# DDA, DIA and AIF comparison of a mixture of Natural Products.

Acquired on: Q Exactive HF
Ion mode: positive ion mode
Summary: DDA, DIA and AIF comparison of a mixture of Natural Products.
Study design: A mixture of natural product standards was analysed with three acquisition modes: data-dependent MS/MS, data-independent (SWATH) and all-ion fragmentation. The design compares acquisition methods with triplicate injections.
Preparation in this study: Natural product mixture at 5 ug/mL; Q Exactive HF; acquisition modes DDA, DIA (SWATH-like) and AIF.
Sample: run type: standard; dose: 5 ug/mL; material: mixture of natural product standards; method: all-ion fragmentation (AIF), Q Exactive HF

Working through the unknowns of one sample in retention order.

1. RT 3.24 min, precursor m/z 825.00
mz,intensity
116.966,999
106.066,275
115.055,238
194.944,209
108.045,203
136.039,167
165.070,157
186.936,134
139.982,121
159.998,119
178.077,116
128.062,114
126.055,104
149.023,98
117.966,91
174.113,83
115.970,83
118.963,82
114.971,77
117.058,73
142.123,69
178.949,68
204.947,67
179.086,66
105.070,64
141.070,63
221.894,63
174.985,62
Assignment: Fragments with one fitting formula: 174.113 C8H16NO3+, 142.123 C8H16NO+, 141.070 C11H9+, 126.055 C6H8NO2+, 115.055 C9H7+, 108.045 C6H6NO+, 106.066 C7H8N+, 105.070 C8H9+. Formula: undetermined. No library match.

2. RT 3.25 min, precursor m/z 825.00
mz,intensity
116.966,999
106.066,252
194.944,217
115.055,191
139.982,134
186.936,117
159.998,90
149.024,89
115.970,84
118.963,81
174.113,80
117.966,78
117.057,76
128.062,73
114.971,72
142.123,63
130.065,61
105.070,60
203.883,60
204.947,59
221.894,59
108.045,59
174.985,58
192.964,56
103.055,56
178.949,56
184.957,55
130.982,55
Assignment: Fragments with one fitting formula: 174.113 C8H16NO3+, 142.123 C8H16NO+, 130.065 C9H8N+, 115.055 C9H7+, 108.045 C6H6NO+, 106.066 C7H8N+, 105.070 C8H9+, 103.055 C8H7+. Formula: undetermined. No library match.

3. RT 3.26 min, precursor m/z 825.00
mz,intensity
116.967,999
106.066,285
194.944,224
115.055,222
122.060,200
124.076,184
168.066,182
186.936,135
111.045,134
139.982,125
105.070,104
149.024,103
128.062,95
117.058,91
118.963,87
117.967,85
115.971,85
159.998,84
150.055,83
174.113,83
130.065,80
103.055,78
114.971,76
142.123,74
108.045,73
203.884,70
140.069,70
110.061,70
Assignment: Fragments with one fitting formula: 174.113 C8H16NO3+, 168.066 C8H10NO3+, 142.123 C8H16NO+, 130.065 C9H8N+, 124.076 C7H10NO+, 122.060 C7H8NO+, 115.055 C9H7+, 111.045 C6H7O2+, 110.061 C6H8NO+, 108.045 C6H6NO+, 106.066 C7H8N+, 105.070 C8H9+, 103.055 C8H7+. Formula: undetermined. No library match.

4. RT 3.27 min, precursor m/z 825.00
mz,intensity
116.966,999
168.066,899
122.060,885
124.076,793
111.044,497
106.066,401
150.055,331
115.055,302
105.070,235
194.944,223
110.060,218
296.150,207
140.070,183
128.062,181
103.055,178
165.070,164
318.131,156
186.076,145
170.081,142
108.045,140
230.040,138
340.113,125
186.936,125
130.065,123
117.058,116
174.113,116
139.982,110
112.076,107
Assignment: Fragments with one fitting formula: 174.113 C8H16NO3+, 170.081 C8H12NO3+, 168.066 C8H10NO3+, 130.065 C9H8N+, 124.076 C7H10NO+, 122.060 C7H8NO+, 115.055 C9H7+, 112.076 C6H10NO+, 111.044 C6H7O2+, 110.060 C6H8NO+, 108.045 C6H6NO+, 106.066 C7H8N+, 105.070 C8H9+, 103.055 C8H7+. Formula: undetermined. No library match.

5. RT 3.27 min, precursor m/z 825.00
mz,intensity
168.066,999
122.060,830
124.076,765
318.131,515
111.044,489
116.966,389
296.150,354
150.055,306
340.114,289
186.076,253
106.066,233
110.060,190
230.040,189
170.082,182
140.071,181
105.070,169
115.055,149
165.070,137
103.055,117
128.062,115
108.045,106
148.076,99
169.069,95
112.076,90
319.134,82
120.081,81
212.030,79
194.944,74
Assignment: Fragments with one fitting formula: 170.082 C8H12NO3+, 168.066 C8H10NO3+, 140.071 C7H10NO2+, 124.076 C7H10NO+, 122.060 C7H8NO+, 120.081 C8H10N+, 115.055 C9H7+, 112.076 C6H10NO+, 111.044 C6H7O2+, 110.060 C6H8NO+, 108.045 C6H6NO+, 106.066 C7H8N+, 105.070 C8H9+, 103.055 C8H7+. Formula: undetermined. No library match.

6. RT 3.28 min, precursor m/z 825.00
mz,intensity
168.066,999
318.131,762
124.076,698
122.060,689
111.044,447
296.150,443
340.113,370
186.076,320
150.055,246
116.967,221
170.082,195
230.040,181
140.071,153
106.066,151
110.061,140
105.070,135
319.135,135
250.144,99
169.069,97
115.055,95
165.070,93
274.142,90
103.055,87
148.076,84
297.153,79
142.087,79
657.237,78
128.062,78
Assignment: Fragments with one fitting formula: 170.082 C8H12NO3+, 168.066 C8H10NO3+, 142.087 C7H12NO2+, 140.071 C7H10NO2+, 124.076 C7H10NO+, 122.060 C7H8NO+, 115.055 C9H7+, 111.044 C6H7O2+, 110.061 C6H8NO+, 106.066 C7H8N+, 105.070 C8H9+, 103.055 C8H7+. Formula: undetermined. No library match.

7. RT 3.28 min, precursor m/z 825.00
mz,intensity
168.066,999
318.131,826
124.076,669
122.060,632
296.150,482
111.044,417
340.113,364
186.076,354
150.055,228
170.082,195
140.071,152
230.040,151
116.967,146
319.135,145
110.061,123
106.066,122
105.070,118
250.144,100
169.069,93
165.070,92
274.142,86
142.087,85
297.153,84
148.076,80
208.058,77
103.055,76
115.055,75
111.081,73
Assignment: Fragments with one fitting formula: 170.082 C8H12NO3+, 168.066 C8H10NO3+, 142.087 C7H12NO2+, 140.071 C7H10NO2+, 124.076 C7H10NO+, 122.060 C7H8NO+, 115.055 C9H7+, 111.081 C7H11O+, 111.044 C6H7O2+, 110.061 C6H8NO+, 106.066 C7H8N+, 105.070 C8H9+, 103.055 C8H7+. Formula: undetermined. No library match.

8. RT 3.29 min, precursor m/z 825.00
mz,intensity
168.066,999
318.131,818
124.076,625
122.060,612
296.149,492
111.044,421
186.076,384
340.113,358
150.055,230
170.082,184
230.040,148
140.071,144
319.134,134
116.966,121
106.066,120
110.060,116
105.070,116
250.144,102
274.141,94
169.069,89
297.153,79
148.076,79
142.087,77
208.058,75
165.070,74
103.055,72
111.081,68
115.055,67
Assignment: Fragments with one fitting formula: 170.082 C8H12NO3+, 168.066 C8H10NO3+, 142.087 C7H12NO2+, 140.071 C7H10NO2+, 124.076 C7H10NO+, 122.060 C7H8NO+, 115.055 C9H7+, 111.081 C7H11O+, 111.044 C6H7O2+, 110.060 C6H8NO+, 106.066 C7H8N+, 105.070 C8H9+, 103.055 C8H7+. Formula: undetermined. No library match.

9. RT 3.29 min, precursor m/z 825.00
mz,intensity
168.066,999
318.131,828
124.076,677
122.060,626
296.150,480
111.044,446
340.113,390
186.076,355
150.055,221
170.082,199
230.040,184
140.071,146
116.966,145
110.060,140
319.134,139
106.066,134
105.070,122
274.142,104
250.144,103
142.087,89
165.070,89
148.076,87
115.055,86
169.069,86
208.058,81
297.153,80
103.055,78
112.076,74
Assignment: Fragments with one fitting formula: 170.082 C8H12NO3+, 168.066 C8H10NO3+, 142.087 C7H12NO2+, 140.071 C7H10NO2+, 124.076 C7H10NO+, 122.060 C7H8NO+, 115.055 C9H7+, 112.076 C6H10NO+, 111.044 C6H7O2+, 110.060 C6H8NO+, 106.066 C7H8N+, 105.070 C8H9+, 103.055 C8H7+. Formula: undetermined. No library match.

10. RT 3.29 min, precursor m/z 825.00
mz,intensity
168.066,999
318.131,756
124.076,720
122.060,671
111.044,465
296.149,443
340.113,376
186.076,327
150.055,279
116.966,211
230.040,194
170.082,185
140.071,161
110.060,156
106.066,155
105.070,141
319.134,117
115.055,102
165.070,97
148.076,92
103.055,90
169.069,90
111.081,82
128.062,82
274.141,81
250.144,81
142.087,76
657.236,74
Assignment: Fragments with one fitting formula: 170.082 C8H12NO3+, 168.066 C8H10NO3+, 142.087 C7H12NO2+, 140.071 C7H10NO2+, 124.076 C7H10NO+, 122.060 C7H8NO+, 115.055 C9H7+, 111.081 C7H11O+, 111.044 C6H7O2+, 110.060 C6H8NO+, 106.066 C7H8N+, 105.070 C8H9+, 103.055 C8H7+. Formula: undetermined. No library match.

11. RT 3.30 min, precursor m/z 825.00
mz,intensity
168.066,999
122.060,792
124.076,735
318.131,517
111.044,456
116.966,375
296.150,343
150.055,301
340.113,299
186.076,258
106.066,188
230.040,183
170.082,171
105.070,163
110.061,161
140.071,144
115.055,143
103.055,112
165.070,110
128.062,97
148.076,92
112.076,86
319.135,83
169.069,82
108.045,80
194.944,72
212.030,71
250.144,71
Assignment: Fragments with one fitting formula: 170.082 C8H12NO3+, 168.066 C8H10NO3+, 140.071 C7H10NO2+, 124.076 C7H10NO+, 122.060 C7H8NO+, 115.055 C9H7+, 112.076 C6H10NO+, 111.044 C6H7O2+, 110.061 C6H8NO+, 108.045 C6H6NO+, 106.066 C7H8N+, 105.070 C8H9+, 103.055 C8H7+. Formula: undetermined. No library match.

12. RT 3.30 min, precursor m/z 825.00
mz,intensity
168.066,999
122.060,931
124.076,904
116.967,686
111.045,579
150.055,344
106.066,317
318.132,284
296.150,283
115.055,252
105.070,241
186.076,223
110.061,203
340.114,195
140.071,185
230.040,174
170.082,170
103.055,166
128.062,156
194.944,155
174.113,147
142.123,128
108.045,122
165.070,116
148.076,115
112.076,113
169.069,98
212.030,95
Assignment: Fragments with one fitting formula: 174.113 C8H16NO3+, 170.082 C8H12NO3+, 168.066 C8H10NO3+, 142.123 C8H16NO+, 140.071 C7H10NO2+, 124.076 C7H10NO+, 122.060 C7H8NO+, 115.055 C9H7+, 112.076 C6H10NO+, 111.045 C6H7O2+, 110.061 C6H8NO+, 108.045 C6H6NO+, 106.066 C7H8N+, 105.070 C8H9+, 103.055 C8H7+. Formula: undetermined. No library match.

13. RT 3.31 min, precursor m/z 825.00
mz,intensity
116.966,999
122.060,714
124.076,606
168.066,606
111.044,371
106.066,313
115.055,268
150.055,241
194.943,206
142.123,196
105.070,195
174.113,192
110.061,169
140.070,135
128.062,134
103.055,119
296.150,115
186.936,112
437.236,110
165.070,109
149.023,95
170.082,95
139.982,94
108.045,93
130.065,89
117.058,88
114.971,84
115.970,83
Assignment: Fragments with one fitting formula: 174.113 C8H16NO3+, 170.082 C8H12NO3+, 168.066 C8H10NO3+, 142.123 C8H16NO+, 130.065 C9H8N+, 124.076 C7H10NO+, 122.060 C7H8NO+, 115.055 C9H7+, 111.044 C6H7O2+, 110.061 C6H8NO+, 108.045 C6H6NO+, 106.066 C7H8N+, 105.070 C8H9+, 103.055 C8H7+. Formula: undetermined. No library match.

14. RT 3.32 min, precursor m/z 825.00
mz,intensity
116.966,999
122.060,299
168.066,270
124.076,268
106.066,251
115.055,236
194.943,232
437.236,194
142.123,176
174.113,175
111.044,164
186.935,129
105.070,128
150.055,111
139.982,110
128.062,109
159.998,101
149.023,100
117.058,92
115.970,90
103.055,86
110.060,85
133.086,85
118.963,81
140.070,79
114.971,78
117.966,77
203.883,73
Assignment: Fragments with one fitting formula: 174.113 C8H16NO3+, 168.066 C8H10NO3+, 142.123 C8H16NO+, 133.086 C6H13O3+, 124.076 C7H10NO+, 122.060 C7H8NO+, 115.055 C9H7+, 111.044 C6H7O2+, 110.060 C6H8NO+, 106.066 C7H8N+, 105.070 C8H9+, 103.055 C8H7+. Formula: undetermined. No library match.

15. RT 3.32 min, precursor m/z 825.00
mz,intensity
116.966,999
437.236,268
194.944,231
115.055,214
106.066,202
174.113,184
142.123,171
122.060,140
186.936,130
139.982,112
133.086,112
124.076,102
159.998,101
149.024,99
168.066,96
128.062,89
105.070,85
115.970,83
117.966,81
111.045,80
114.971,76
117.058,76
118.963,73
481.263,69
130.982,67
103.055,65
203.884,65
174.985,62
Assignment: Fragments with one fitting formula: 174.113 C8H16NO3+, 168.066 C8H10NO3+, 142.123 C8H16NO+, 133.086 C6H13O3+, 124.076 C7H10NO+, 122.060 C7H8NO+, 115.055 C9H7+, 111.045 C6H7O2+, 106.066 C7H8N+, 105.070 C8H9+, 103.055 C8H7+. Formula: undetermined. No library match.
